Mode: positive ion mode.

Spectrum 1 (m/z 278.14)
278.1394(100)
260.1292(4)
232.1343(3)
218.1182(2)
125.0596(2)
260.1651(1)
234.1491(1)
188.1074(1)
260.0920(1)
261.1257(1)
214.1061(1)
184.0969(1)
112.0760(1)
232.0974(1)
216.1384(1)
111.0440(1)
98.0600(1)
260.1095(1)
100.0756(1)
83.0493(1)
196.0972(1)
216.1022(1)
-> Fragments with one fitting formula: 125.0596 C7H9O2+, 112.0760 C6H10NO+, 111.0440 C6H7O2+, 100.0756 C5H10NO+, 98.0600 C5H8NO+, 83.0493 C5H7O+. tR 93 s.

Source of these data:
Source given for the study: environmental samples
Mass spectrometer: Q Exactive
This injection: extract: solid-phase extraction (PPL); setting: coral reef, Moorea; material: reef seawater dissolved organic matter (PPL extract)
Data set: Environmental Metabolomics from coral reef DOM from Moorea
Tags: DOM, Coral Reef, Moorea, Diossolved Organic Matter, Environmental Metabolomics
